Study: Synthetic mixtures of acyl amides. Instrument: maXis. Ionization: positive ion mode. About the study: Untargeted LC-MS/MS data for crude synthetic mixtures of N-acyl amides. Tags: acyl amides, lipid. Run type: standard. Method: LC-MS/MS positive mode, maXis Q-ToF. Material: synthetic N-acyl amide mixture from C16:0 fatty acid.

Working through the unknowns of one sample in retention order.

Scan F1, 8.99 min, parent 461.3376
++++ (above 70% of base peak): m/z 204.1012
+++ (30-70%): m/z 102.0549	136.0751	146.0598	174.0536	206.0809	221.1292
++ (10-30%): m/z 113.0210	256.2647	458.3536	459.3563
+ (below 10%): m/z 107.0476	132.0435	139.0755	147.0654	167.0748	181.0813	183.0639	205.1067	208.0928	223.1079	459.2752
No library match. Formula: undetermined. Small ions: 139.0755 C8H11O2+, 136.0751 C8H10NO+, 102.0549 C4H8NO2+.

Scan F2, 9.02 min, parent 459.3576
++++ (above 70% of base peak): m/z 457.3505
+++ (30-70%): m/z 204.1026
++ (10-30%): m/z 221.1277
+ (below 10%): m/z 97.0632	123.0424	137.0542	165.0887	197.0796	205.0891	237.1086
Ion formula probably C28H47N2O3+. Another ion of the same compound would help confirm this.

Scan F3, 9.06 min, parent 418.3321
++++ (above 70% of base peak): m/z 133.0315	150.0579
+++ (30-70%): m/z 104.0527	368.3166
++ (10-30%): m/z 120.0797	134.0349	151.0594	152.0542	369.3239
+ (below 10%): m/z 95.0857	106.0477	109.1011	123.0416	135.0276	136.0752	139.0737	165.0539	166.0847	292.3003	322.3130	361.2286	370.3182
Ion C26H44NO3+, likely [M+H]+ of C26H43NO3; structure open. Some main peaks are unassigned, so the spectrum may be mixed.

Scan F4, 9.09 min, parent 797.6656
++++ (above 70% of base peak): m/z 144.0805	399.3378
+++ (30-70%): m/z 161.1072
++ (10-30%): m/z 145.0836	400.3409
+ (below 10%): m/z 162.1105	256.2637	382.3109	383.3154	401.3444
Ion formula C52H85N4O2+; adduct and structure open.

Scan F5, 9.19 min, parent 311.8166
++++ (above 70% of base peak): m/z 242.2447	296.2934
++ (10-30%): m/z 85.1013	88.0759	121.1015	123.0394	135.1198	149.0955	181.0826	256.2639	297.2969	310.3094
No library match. Formula: undetermined. Small ions: 88.0759 C4H10NO+, 85.1013 C6H13+.

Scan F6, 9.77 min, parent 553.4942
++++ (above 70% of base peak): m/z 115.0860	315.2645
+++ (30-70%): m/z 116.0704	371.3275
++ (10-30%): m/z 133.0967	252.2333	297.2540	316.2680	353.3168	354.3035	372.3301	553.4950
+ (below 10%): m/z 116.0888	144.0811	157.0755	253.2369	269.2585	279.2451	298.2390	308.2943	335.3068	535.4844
Ion C33H65N2O4+, likely [M+H]+ of C33H64N2O4; structure open. Estimated probability 0.96.
Candidates for C33H64N2O4 [M+H]+, with the chance of each: CCCCCCCCCCCCCCCC(=O)NC(CCCNC(=O)CCCCCCCCCCC)C(=O)O (in silico), p=0.05; CCCCCCCCCCCCCCCC(=O)N(C(=O)CCCCCCCCCCC)C(CCCN)C(=O)O (in silico), p=0.05; other, p=0.90
Assigned peaks: 115.0860 = C5H11N2O+; 116.0704 = C5H10NO2+; 133.0967 = C5H13N2O2+; 144.0811 = C10H10N+; 157.0755 = C10H9N2+; 297.2540 = C17H33N2O2+; 308.2943 = C20H38NO+; 315.2645 = C17H35N2O3+; 353.3168 = C21H41N2O2+; 371.3275 = C21H43N2O3+ loss of C12H22O; 553.4950 = C33H65N2O4+ (precursor)

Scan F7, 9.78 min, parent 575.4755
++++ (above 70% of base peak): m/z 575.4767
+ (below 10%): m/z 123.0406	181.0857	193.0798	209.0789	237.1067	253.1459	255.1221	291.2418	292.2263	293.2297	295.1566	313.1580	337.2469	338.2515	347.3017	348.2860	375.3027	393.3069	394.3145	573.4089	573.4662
[M+Na]+ of C33H64N2O4; a weak lead is 2,5-bis(tetradecanoylamino)pentanoic acid, CCCCCCCCCCCCCC(=O)NCCCC(NC(=O)CCCCCCCCCCCCC)C(=O)O or something close to it. Likely class: Carboxylic acids and derivatives. Another ion of the same compound would help confirm this. Estimated probability 0.51.
Assigned peaks: 181.0857 = C10H13O3+; 291.2418 = C18H31N2O+; 292.2263 = C18H30NO2+; 337.2469 = C19H33N2O3+; 347.3017 = C20H40N2NaO+; 348.2860 = C20H39NNaO2+; 393.3069 = C21H42N2NaO3+ loss of C12H22O; 575.4767 = C33H64N2NaO4+ (precursor)

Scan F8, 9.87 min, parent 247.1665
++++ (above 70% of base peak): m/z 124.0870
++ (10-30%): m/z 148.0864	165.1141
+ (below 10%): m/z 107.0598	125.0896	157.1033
Ion formula probably C12H19N6+. Estimated probability 0.74.
Assigned peaks: 107.0598 = C6H7N2+ loss of C6H12N4; 124.0870 = C6H10N3+ loss of C6H9N3; 148.0864 = C8H10N3+ loss of C4H9N3; 165.1141 = C8H13N4+ loss of C4H6N2

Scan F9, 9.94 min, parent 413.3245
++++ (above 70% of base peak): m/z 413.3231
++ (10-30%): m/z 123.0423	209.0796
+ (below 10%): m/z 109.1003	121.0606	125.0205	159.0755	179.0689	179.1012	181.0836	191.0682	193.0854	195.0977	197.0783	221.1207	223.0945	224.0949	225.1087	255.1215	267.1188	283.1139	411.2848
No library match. Formula: undetermined. Small ions: 159.0755 C6H11N2O3+, 109.1003 C8H13+.

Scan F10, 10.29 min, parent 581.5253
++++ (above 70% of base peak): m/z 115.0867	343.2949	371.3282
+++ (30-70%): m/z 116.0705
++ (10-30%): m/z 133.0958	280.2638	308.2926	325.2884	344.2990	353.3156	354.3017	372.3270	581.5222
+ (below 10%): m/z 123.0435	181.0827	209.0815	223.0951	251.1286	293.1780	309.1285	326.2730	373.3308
Ion C35H69N2O4+, likely [M+H]+ of C35H68N2O4; structure open. Estimated probability 0.93.
Candidates for C35H68N2O4 [M+H]+, with the chance of each: CCCCCCCCCCCCCCCC(=O)NC(CCCNC(=O)CCCCCCCCCCCCC)C(=O)O (in silico), p=0.08; CCCCCCCCCCCCCCCC(=O)NCCCC(NC(=O)CCCCCCCCCCCCC)C(=O)O (in silico), p=0.05; CCCCCCCCCCCCCCCC(=O)N(C(=O)CCCCCCCCCCCCC)C(CCCN)C(=O)O (in silico), p=0.04; other, p=0.83
Assigned peaks: 115.0867 = C5H11N2O+; 116.0705 = C5H10NO2+; 123.0435 = C7H7O2+; 223.0951 = C12H15O4+; 280.2638 = C18H34NO+; 343.2949 = C19H39N2O3+; 353.3156 = C21H41N2O2+; 581.5222 = C35H69N2O4+ (precursor)

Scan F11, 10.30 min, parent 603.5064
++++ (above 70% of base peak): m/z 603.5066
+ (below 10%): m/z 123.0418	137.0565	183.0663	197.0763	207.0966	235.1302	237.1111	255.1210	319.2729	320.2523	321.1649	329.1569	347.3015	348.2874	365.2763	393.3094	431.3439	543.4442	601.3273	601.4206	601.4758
Ion formula probably C35H68N2NaO4+. Another ion of the same compound would help confirm this.

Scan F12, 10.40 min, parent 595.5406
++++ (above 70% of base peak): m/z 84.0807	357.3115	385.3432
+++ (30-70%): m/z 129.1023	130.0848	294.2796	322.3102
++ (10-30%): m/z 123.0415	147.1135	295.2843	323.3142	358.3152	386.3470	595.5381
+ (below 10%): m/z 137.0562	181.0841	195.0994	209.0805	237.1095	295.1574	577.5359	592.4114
[M+H]+ of C36H70N2O4; a weak lead is 6-(hexadecanoylamino)-2-(tetradecanoylamino)hexanoic acid, CCCCCCCCCCCCCCCC(=O)NCCCCC(NC(=O)CCCCCCCCCCCCC)C(=O)O or something close to it. Estimated probability 0.52.
Candidates for C36H70N2O4 [M+H]+, with the chance of each: 6-(hexadecanoylamino)-2-(tetradecanoylamino)hexanoic acid, CCCCCCCCCCCCCCCC(=O)NCCCCC(NC(=O)CCCCCCCCCCCCC)C(=O)O, p=0.23; 2-(hexadecanoylamino)-6-(tetradecanoylamino)hexanoic acid, CCCCCCCCCCCCCCCC(=O)NC(CCCCNC(=O)CCCCCCCCCCCCC)C(=O)O, p=0.20; other, p=0.57
Assigned peaks: 84.0807 = C5H10N+; 129.1023 = C6H13N2O+; 137.0562 = C3H9N2O4+; 209.0805 = C11H13O4+; 294.2796 = C19H36NO+; 322.3102 = C21H40NO+; 357.3115 = C20H41N2O3+; 595.5381 = C36H71N2O4+ (precursor)

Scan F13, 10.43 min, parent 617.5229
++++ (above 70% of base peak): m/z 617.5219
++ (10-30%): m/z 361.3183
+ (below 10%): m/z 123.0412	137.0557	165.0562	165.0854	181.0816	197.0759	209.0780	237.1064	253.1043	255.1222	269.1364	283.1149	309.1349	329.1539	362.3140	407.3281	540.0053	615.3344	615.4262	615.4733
Ion formula C36H70N2NaO4+; adduct and structure open. Another ion of the same compound would help confirm this.

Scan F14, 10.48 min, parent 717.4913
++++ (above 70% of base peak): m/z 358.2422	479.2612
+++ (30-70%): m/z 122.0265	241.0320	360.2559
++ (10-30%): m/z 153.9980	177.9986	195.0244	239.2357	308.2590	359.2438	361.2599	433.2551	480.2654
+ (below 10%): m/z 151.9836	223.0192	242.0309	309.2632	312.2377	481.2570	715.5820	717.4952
[M+H]+ of C38H72N2O6S2; a weak lead is CCCCCCCCCCCCCCCC(=O)NC(CSSCC(NC(=O)CCCCCCCCCCCCCCC)C(=O)O)C(=O)O or something close to it. Estimated probability 0.50.
Candidates for C38H72N2O6S2 [M+H]+, with the chance of each: CCCCCCCCCCCCCCCC(=O)NC(CSSCC(NC(=O)CCCCCCCCCCCCCCC)C(=O)O)C(=O)O, p=0.50; CCCCCCCCCCCCCCCC(=O)N(C(=O)CCCCCCCCCCCCCCC)C(CSSCC(N)C(=O)O)C(=O)O, p=0.12; CCCCCCCCCCCCCCCC(=O)OC(=O)C(N)CSSCC(N)C(=O)OC(=O)CCCCCCCCCCCCCCC, p=0.07; other, p=0.31
Assigned peaks: 122.0265 = C3H8NO2S+; 151.9836 = C3H6NO2S2+; 153.9980 = C3H8NO2S2+; 177.9986 = C5H8NO2S2+; 195.0244 = C5H11N2O2S2+; 223.0192 = C6H11N2O3S2+; 239.2357 = C16H31O+; 241.0320 = C14H9O2S+; 308.2590 = C19H34NO2+; 358.2422 = C22H34N2S+•; 360.2559 = C19H38NO3S+; 433.2551 = C21H41N2O3S2+; 479.2612 = C22H43N2O5S2+; 717.4952 = C38H73N2O6S2+ (precursor)

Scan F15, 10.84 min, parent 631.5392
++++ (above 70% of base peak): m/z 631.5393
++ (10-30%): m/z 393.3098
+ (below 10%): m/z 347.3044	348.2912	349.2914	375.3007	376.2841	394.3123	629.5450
Ion C37H72N2NaO4+, likely [M+Na]+ of C37H72N2O4; structure open. Another ion of the same compound would help confirm this. Estimated probability 0.75.
Assigned peaks: 347.3044 = C22H39N2O+; 393.3098 = C23H41N2O3+; 631.5393 = C37H72N2NaO4+ (precursor)

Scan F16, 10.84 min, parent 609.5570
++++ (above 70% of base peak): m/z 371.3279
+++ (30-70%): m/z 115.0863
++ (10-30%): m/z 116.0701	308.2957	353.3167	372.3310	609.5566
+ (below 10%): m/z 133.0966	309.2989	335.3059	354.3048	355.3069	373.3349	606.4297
Ion formula probably C37H73N2O4+. This scan alone may not settle the call.

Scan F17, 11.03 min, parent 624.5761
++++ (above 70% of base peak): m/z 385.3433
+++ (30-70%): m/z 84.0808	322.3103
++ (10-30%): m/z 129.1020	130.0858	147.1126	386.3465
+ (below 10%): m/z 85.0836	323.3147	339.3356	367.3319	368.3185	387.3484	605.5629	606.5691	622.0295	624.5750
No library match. Formula: undetermined. Small ions: 147.1126 C6H15N2O2+, 130.0858 C6H12NO2+, 129.1020 C6H13N2O+, 84.0808 C5H10N+.

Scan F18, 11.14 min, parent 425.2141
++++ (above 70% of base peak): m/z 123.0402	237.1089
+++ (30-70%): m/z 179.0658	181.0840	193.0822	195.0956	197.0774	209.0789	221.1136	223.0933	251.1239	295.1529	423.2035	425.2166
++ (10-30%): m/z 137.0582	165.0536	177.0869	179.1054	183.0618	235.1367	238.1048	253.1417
Ion C20H34NaO8+, likely [M+Na]+ of C20H34O8; structure open. Estimated probability 0.87.
Assigned peaks: 165.0536 = C9H9O3+; 179.1054 = C11H15O2+; 181.0840 = C8H14NaO3+; 183.0618 = C7H12NaO4+; 193.0822 = C9H14NaO3+; 197.0774 = C8H14NaO4+; 209.0789 = C9H14NaO4+; 221.1136 = C11H18NaO3+; 223.0933 = C10H16NaO4+; 237.1089 = C11H18NaO4+ loss of C9H16O4; 251.1239 = C12H20NaO4+ loss of C8H14O4; 295.1529 = C16H23O5+ loss of C4H11NaO3; 425.2166 = C20H34NaO8+ (precursor)

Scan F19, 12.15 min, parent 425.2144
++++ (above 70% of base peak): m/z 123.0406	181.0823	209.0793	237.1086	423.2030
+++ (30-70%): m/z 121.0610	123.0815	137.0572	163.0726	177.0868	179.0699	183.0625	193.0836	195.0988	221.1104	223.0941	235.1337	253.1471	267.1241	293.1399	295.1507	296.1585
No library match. Formula: undetermined.

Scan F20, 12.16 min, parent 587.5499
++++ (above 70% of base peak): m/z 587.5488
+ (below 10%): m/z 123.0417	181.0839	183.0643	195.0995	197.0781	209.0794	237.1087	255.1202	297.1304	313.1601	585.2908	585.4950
Ion formula C36H72N2NaO2+; adduct and structure open. Another ion of the same compound would help confirm this.

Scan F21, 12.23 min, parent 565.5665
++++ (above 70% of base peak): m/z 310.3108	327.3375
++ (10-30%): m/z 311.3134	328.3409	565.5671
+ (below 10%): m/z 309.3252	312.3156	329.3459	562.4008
[M+H]+ of C36H72N2O2; a weak lead is N-[4-(hexadecanoylamino)butyl]hexadecanamide, CCCCCCCCCCCCCCCC(=O)NCCCCNC(=O)CCCCCCCCCCCCCCC or something close to it. Estimated probability 0.69.
Candidates for C36H72N2O2 [M+H]+, with the chance of each: N-[4-(hexadecanoylamino)butyl]hexadecanamide, CCCCCCCCCCCCCCCC(=O)NCCCCNC(=O)CCCCCCCCCCCCCCC, p=0.69; N-[2-(hexadecanoylamino)ethyl]octadecanamide, CCCCCCCCCCCCCCCCCC(=O)NCCNC(=O)CCCCCCCCCCCCCCC, p=0.04; other, p=0.27
Assigned peaks: 310.3108 = C20H40NO+; 327.3375 = C20H43N2O+; 565.5671 = C36H73N2O2+ (precursor)

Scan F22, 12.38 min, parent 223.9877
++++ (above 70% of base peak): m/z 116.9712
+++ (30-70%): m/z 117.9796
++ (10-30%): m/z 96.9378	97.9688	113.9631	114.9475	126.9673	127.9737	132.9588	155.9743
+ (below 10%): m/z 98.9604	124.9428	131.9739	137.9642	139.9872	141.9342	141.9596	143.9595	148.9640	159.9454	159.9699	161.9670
Likely inorganic or metal-containing ion. Estimated probability 0.80.
